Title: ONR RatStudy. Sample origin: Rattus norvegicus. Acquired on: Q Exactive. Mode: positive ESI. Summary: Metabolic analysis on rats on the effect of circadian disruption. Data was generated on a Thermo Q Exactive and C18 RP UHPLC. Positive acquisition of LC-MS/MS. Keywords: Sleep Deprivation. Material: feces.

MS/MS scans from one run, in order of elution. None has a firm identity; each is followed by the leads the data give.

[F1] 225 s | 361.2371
60.0448; 3357 / 81.0701; 1749 = C6H9+ / 121.1013; 2170 = C9H13+ / 155.0706; 2746 = C8H11O3+ / 173.0804; 1918 = C8H13O4+ /
237.1639; 6713 / 251.1798; 1766 = C19H23+ / 269.1898; 1927 = C19H25O+ loss of C3H8O3 / 283.1689; 9999 = C19H23O2+ loss of C3H10O2 / 284.1719; 2241 /
297.2211; 2756 = C21H29O+ loss of CH2O2 + H2O / 298.1923; 6884 = C20H26O2+• / 299.1961; 1745 / 325.2179; 1961 = C22H29O2+ loss of 2 H2O / 343.2263; 5258 = C22H31O3+ loss of H2O /
344.2287; 2279 / 345.1550; 5082 / 361.2374; 3354 = C22H33O4+ precursor
ID: C22H33O4+; most likely C22H32O4 as [M+H]+. No structure assigned.
Structure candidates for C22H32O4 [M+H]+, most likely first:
CC(C(=O)O)C1CCC2C3CCC4CC5CCC4(C)C3(O5)C(=O)CC12C (0.20)
CC(C(=O)O)C1CCC2C3CCC4CC(=O)CCC4(C)C3C(=O)CC12C (0.03)
something else (0.77)

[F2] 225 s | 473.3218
69.0703; 1053 = C5H9+ / 81.0702; 2199 = C6H9+ / 93.0700; 1213 = C7H9+ / 95.0855; 1643 = C7H11+ / 107.0858; 1877 = C8H11+ /
109.1013; 2107 = C8H13+ / 119.0856; 1431 = C9H11+ / 121.1013; 1948 = C9H13+ / 123.1171; 1009 = C9H15+ / 133.1007; 1393 = C10H13+ /
135.1170; 1117 = C10H15+ / 145.1013; 1138 = C11H13+ / 147.1169; 1274 = C11H15+ / 149.1324; 1056 = C11H17+ / 157.1018; 945 = C12H13+ /
159.1173; 994 = C12H15+ / 431.2731; 1407 / 473.3232; 9999 = C27H46NaO5+ precursor
ID: Best ion formula, uncertain: C27H46NaO5+. This scan alone may not settle the call.

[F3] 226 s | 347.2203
81.0701; 3759 = C6H9+ / 85.0649; 2495 = C5H9O+ / 93.0699; 2142 = C7H9+ / 95.0854; 3083 = C7H11+ / 107.0857; 2658 = C8H11+ /
109.1012; 2815 = C8H13+ / 121.1013; 2729 = C9H13+ / 133.1013; 2442 = C10H13+ / 135.1169; 2827 = C10H15+ / 145.1012; 2536 = C11H13+ /
159.1171; 2198 = C12H15+ / 180.1020; 9999 / 240.0544; 3154 / 264.2316; 3108 / 282.2424; 4816 /
299.2007; 2571 = C20H27O2+ loss of CH4O2 / 329.2483; 2463 / 347.2219; 4277 = C21H31O4+ precursor
ID: Best ion formula, uncertain: C21H31O4+.

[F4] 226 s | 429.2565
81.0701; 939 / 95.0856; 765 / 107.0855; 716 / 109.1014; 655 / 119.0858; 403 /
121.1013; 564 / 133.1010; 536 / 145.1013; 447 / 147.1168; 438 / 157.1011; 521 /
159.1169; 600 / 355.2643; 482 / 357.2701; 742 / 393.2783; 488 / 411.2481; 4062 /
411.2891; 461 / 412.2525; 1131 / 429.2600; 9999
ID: Neutral losses: H2O to 411.2481, HCl to 393.2783. Low-mass fragments fit 159.1169 C12H15+, 157.1011 C12H13+, 147.1168 C11H15+, 145.1013 C11H13+, 133.1010 C10H13+, 121.1013 C9H13+, 119.0858 C9H11+, 109.1014 C8H13+, 107.0855 C8H11+, 95.0856 C7H11+, 81.0701 C6H9+. Candidate ion formulas, none certain: C25H37N2O2S+ 0.31.

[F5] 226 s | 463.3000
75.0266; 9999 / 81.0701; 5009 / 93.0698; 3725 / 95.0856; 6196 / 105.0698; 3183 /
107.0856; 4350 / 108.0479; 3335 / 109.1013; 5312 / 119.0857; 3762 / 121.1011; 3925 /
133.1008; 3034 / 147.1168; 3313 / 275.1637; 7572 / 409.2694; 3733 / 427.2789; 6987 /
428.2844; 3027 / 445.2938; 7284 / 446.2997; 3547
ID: Neutral losses: 2 H2O to 427.2789, 3 H2O to 409.2694. Low-mass fragments fit 147.1168 C11H15+, 133.1008 C10H13+, 121.1011 C9H13+, 119.0857 C9H11+, 109.1013 C8H13+, 107.0856 C8H11+, 105.0698 C8H9+, 95.0856 C7H11+, 93.0698 C7H9+, 81.0701 C6H9+.

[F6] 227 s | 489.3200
81.0701; 1159 = C6H9+ / 93.0700; 751 = C7H9+ / 95.0854; 1317 = C7H11+ / 107.0856; 1171 = C8H11+ / 109.1012; 1642 = C8H13+ /
121.1013; 1349 = C9H13+ / 127.1117; 938 = C8H15O+ / 133.1014; 837 = C10H13+ / 145.1008; 814 = C11H13+ / 147.1167; 784 = C11H15+ /
149.0964; 658 = C10H13O+ / 157.1015; 704 = C12H13+ / 159.1166; 980 = C12H15+ / 180.1024; 719 / 185.1330; 673 = C14H17+ /
447.2711; 1055 / 471.3073; 1936 / 489.3193; 9999 = C29H45O6+ precursor
ID: Best ion formula, uncertain: C29H45O6+. This scan alone may not settle the call.

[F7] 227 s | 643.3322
83.0857; 1210 = C6H11+ / 86.0966; 1299 = C5H12N+ / 108.0807; 2719 = C7H10N+ / 112.0395; 4333 = C5H6NO2+ / 126.0915; 1701 = C7H12NO+ /
150.0913; 4733 = C9H12NO+ / 162.0912; 1094 = C10H12NO+ / 166.0864; 939 = C9H12NO2+ / 180.1018; 9999 = C10H14NO2+ / 181.1051; 1183 /
206.0815; 1371 = C11H12NO3+ / 275.1754; 2903 = C16H23N2O2+ / 303.1688; 1977 / 307.1278; 619 / 414.2023; 623 /
432.2123; 1819 = C22H30N3O6+ / 433.1968; 533 = C22H29N2O7+ / 500.2404; 968 = C26H34N3O7+
ID: Best ion formula, uncertain: C28H47N6O11+. The call may need more than this one scan.

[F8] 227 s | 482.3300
75.0266; 3845 = C3H7S+ / 81.0702; 1139 = C6H9+ / 95.0856; 1143 = C7H11+ / 98.0601; 1865 = C5H8NO+ / 107.0855; 1014 = C8H11+ /
108.0478; 9999 = C3H10NOS+ / 159.1168; 1016 = C12H15+ / 321.2575; 1183 = C24H33+ / 339.2684; 1444 = C24H35O+ / 382.3110; 3249 = C26H40NO+ /
400.3214; 2783 = C26H42NO2+ loss of CH6O2S / 411.2889; 1218 / 418.3318; 1557 = C26H44NO3+ loss of CH4OS / 428.2936; 1024 / 429.2989; 1205 /
446.3090; 4858 = C27H44NO2S+ loss of 2 H2O / 447.3089; 1611 / 464.3194; 1877 = C27H46NO3S+ loss of H2O
ID: C27H48NO4S+; most likely C27H47NO4S as [M+H]+. No structure assigned.
Structure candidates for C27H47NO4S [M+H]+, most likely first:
CC(CCC(=O)NCCS(C)=O)C1CCC2C3C(O)CC4CC(O)CCC4(C)C3CCC12C (0.10)
CC(CCC(=O)NCCS(C)=O)C1CCC2C3CCC4CC(O)CCC4(C)C3CC(O)C12C (0.08)
CSCCNC(=O)CCC(C)C1CCC2C3C(O)CC4CC(O)CCC4(C)C3CC(O)C12C (0.05)
CSCCNC(=O)CCC(C)C1CCC2C3C(O)C(O)C4CC(O)CCC4(C)C3CCC12C (0.03)
CC(CCC(=O)NCCS(C)=O)C1CCC2C3CC(O)C4CC(O)CCC4(C)C3CCC12C (in silico) (0.03)
something else (0.71)

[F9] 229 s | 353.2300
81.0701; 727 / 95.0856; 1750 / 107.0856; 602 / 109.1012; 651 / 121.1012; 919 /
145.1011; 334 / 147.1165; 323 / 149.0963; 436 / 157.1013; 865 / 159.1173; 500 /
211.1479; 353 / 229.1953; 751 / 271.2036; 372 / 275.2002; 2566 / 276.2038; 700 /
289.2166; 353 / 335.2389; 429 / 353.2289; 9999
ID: Low-mass fragments fit 159.1173 C12H15+, 157.1013 C12H13+, 147.1165 C11H15+, 145.1011 C11H13+, 121.1012 C9H13+, 109.1012 C8H13+, 107.0856 C8H11+, 95.0856 C7H11+, 81.0701 C6H9+. Candidate ion formulas, none certain: C20H33O5+ 0.16.

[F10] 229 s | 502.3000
69.0700; 383 = C5H9+ / 81.0699; 554 = C6H9+ / 93.0696; 387 = C7H9+ / 95.0853; 584 = C7H11+ / 97.0650; 266 = C6H9O+ /
107.0853; 626 = C8H11+ / 109.1012; 762 = C8H13+ / 119.0855; 407 = C9H11+ / 121.1007; 471 = C9H13+ / 123.1164; 455 = C9H15+ /
135.1164; 373 = C10H15+ / 145.1005; 453 = C11H13+ / 147.1161; 468 = C11H15+ / 149.0958; 443 = C10H13O+ / 159.1165; 359 = C12H15+ /
180.1015; 410 = C10H14NO2+ / 485.2729; 321 = C27H42NaO4S+ loss of NH3 / 502.2948; 9999 = C27H45NNaO4S+ precursor
ID: Best ion formula, uncertain: C27H45NNaO4S+. This ion alone may not settle the call.

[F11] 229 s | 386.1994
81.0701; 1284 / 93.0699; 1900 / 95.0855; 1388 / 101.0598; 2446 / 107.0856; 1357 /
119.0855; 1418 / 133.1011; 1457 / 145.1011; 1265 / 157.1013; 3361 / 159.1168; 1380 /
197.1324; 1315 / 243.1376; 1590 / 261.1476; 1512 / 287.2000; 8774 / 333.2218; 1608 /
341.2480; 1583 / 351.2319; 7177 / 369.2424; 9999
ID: Low-mass fragments fit 159.1168 C12H15+, 157.1013 C12H13+, 145.1011 C11H13+, 133.1011 C10H13+, 119.0855 C9H11+, 107.0856 C8H11+, 95.0855 C7H11+, 93.0699 C7H9+, 81.0701 C6H9+.

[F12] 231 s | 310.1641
81.0700; 276 / 95.0855; 230 / 125.0709; 470 / 179.0704; 1080 = C10H11O3+ / 275.1276; 9999 = C16H19O4+ loss of H2O + NH3 /
276.1308; 1891 / 293.1381; 413 = C16H21O5+ loss of NH3
ID: Best ion formula, uncertain: C16H24NO5+.

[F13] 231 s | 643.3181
83.0857; 2015 = C6H11+ / 126.0915; 2920 = C7H12NO+ / 150.0915; 9047 = C9H12NO+ / 164.0530; 1401 = C9H10NS+ / 166.0693; 1728 = C9H12NS+ /
168.0476; 1167 = C8H10NOS+ / 180.1021; 9999 = C10H14NO2+ / 210.0584; 2834 = C10H12NO2S+ / 210.1117; 1405 = C11H16NO3+ / 233.1652; 1306 = C14H21N2O+ /
275.1753; 9555 = C16H23N2O2+ / 276.1785; 1220 / 303.1703; 1948 = C17H23N2O3+ / 335.1429; 2612 / 375.1377; 3864 = C19H23N2O4S+ /
376.1406; 1225 / 500.2220; 4921 = C26H34N3O5S+ / 501.2246; 1986
ID: C33H47N4O7S+; most likely C33H46N4O7S as [M+H]+. No structure assigned.

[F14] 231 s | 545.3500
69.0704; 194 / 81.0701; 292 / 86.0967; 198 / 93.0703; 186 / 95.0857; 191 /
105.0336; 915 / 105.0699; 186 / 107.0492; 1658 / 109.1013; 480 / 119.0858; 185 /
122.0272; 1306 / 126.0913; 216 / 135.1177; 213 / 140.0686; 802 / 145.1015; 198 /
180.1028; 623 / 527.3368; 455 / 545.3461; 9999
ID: Low-mass fragments fit 145.1015 C11H13+, 135.1177 C10H15+, 119.0858 C9H11+, 109.1013 C8H13+, 105.0699 C8H9+, 95.0857 C7H11+, 93.0703 C7H9+, 86.0967 C5H12N+, 81.0701 C6H9+, 69.0704 C5H9+.

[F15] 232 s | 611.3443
108.0808; 1526 = C7H10N+ / 126.0914; 485 = C7H12NO+ / 150.0915; 3584 = C9H12NO+ / 151.0951; 287 / 168.1020; 9999 = C9H14NO2+ /
169.1055; 882 / 180.1020; 1327 = C10H14NO2+ / 194.0813; 287 / 233.1649; 346 / 275.1753; 1846 = C16H23N2O2+ /
276.1786; 334 / 293.1856; 5444 = C16H25N2O3+ / 294.1887; 902 / 319.1652; 308
ID: Best ion formula, uncertain: C33H47N4O7+.

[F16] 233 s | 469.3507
81.0701; 7094 = C6H9+ / 95.0856; 3432 = C7H11+ / 109.1012; 4970 = C8H13+ / 145.1013; 3037 = C11H13+ / 159.1170; 5732 = C12H15+ /
161.1326; 2768 = C12H17+ / 253.1948; 2671 = C19H25+ / 355.2634; 7602 = C24H35O2+ / 379.2998; 5707 = C27H39O+ loss of H10O5 / 397.3104; 8837 = C27H41O2+ loss of H8O4 /
398.3136; 2942 / 410.2579; 4226 / 415.3210; 9999 = C27H43O3+ loss of 3 H2O / 416.3243; 3776 / 429.2293; 4314 /
437.2732; 2749 / 447.2405; 5654 / 465.2525; 3244
ID: C27H49O6+; most likely C27H48O6 as [M+H]+. No structure assigned. This scan alone may not settle the call.

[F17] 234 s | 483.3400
75.0266; 9999 / 81.0701; 2162 = C6H9+ / 92.0528; 2221 / 95.0855; 2413 = C7H11+ / 121.1011; 1799 = C9H13+ /
145.1011; 1977 = C11H13+ / 159.1169; 2403 = C12H15+ / 174.0949; 3916 / 213.1641; 1703 = C16H21+ / 319.2420; 2301 = C24H31+ /
337.2521; 4558 = C24H33O+ / 393.2787; 1675 / 411.2893; 7192 / 412.2868; 7446 = C26H38NO3+ loss of H9NO3 / 413.2995; 2800 = C22H41N2O5+ loss of C4H6O /
429.3004; 7294 / 430.2987; 5087 / 431.3142; 2030 = C22H43N2O6+ loss of C4H4
ID: Best ion formula, uncertain: C26H47N2O6+. This ion alone may not settle the call.

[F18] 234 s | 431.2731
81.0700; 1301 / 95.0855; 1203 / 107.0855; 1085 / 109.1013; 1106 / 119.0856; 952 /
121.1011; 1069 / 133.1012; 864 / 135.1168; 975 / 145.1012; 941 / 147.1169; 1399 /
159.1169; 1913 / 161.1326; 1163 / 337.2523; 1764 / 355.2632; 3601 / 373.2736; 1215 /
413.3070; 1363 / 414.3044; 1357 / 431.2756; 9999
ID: Low-mass fragments fit 161.1326 C12H17+, 159.1169 C12H15+, 147.1169 C11H15+, 145.1012 C11H13+, 135.1168 C10H15+, 133.1012 C10H13+, 121.1011 C9H13+, 119.0856 C9H11+, 109.1013 C8H13+, 107.0855 C8H11+, 95.0855 C7H11+, 81.0700 C6H9+. Candidate ion formulas, none certain: C25H39N2O2S+ 0.15.

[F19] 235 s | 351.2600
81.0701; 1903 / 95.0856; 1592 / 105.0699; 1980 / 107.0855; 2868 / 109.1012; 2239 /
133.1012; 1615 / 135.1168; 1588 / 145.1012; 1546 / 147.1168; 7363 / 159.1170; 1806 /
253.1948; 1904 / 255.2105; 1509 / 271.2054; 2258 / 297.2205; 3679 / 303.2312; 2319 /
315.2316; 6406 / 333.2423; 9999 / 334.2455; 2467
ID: Low-mass fragments fit 147.1168 C11H15+, 145.1012 C11H13+, 135.1168 C10H15+, 133.1012 C10H13+, 109.1012 C8H13+, 107.0855 C8H11+, 105.0699 C8H9+, 95.0856 C7H11+, 81.0701 C6H9+.

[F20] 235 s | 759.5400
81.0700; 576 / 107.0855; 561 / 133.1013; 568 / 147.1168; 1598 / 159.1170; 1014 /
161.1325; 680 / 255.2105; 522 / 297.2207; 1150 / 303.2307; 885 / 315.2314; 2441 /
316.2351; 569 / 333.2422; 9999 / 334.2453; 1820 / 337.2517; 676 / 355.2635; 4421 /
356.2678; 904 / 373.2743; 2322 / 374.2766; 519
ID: Low-mass fragments fit 161.1325 C12H17+, 159.1170 C12H15+, 147.1168 C11H15+, 133.1013 C10H13+, 107.0855 C8H11+, 81.0700 C6H9+.

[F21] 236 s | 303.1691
95.0857; 216 / 124.0758; 451 = C7H10NO+ / 137.0597; 240 / 148.0757; 491 = C9H10NO+ / 163.0392; 384 = C9H7O3+ /
166.0863; 1460 = C9H12NO2+ / 167.0338; 265 / 180.1019; 579 = C10H14NO2+ / 215.1184; 216 / 226.1222; 207 /
230.1413; 484 / 243.1492; 8598 = C15H19N2O+ loss of C2H4O2 / 244.1527; 1680 / 256.2140; 384 / 267.1493; 227 /
285.1593; 434 = C17H21N2O2+ loss of H2O / 287.1382; 323 / 303.1695; 9999 = C17H23N2O3+ precursor
ID: [M+H]+ of C17H22N2O3; a weak lead is CCC1=C(C)C(=O)NC1=Cc1[nH]c(C)c(CCC(=O)O)c1C or something close to it. Likely class: Tetrapyrroles and derivatives.
Structure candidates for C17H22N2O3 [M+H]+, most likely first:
CCC1=C(C)C(=O)NC1=Cc1[nH]c(C)c(CCC(=O)O)c1C (0.29)
CCC1=C(CC)C(=Cc2[nH]cc(CCC(=O)O)c2C)NC1=O (0.05)
CCC1=C(C)C(=O)NC1=Cc1cc(C)c(CCCC(=O)O)[nH]1 (0.04)
something else (0.62)

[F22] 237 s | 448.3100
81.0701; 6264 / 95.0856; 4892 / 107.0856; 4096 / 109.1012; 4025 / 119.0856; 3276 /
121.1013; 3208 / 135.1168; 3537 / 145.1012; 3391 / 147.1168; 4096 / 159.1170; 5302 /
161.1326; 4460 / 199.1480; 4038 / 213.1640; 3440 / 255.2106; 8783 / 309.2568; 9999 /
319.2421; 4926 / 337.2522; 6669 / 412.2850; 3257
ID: Low-mass fragments fit 161.1326 C12H17+, 159.1170 C12H15+, 147.1168 C11H15+, 145.1012 C11H13+, 135.1168 C10H15+, 121.1013 C9H13+, 119.0856 C9H11+, 109.1012 C8H13+, 107.0856 C8H11+, 95.0856 C7H11+, 81.0701 C6H9+.

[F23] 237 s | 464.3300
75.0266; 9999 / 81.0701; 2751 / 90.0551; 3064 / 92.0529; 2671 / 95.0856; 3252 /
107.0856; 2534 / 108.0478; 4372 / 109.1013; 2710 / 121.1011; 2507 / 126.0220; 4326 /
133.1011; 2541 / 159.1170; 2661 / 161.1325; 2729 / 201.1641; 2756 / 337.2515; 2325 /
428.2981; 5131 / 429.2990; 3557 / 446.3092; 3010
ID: Low-mass fragments fit 161.1325 C12H17+, 159.1170 C12H15+, 133.1011 C10H13+, 121.1011 C9H13+, 109.1013 C8H13+, 107.0856 C8H11+, 95.0856 C7H11+, 90.0551 C3H8NO2+, 81.0701 C6H9+.

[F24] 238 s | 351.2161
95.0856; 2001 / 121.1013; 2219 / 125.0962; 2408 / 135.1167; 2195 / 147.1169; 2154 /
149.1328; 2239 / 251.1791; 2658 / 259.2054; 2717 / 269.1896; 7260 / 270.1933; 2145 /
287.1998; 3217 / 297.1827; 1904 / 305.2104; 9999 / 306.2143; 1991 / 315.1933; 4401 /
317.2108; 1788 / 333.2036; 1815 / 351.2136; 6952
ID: Neutral losses: CH2O2 to 305.2104, CH2O2 + H2O to 287.1998. Low-mass fragments fit 149.1328 C11H17+, 147.1169 C11H15+, 135.1167 C10H15+, 121.1013 C9H13+, 95.0856 C7H11+.

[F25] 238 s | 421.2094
81.0702; 295 / 93.0699; 215 / 95.0855; 357 / 107.0855; 253 / 109.1010; 352 /
121.1012; 253 / 133.1012; 249 / 145.1017; 220 / 148.0734; 720 = C7H11NNaO+ / 173.1173; 269 /
190.0837; 366 / 229.1417; 218 / 315.1673; 9999 = C16H24N2NaO3+ / 316.1707; 1664 / 351.2326; 202 /
369.2419; 319 / 421.2100; 8022 = C23H30N2NaO4+ precursor
ID: C23H30N2NaO4+; most likely C23H30N2O4 as [M+Na]+. No structure assigned.
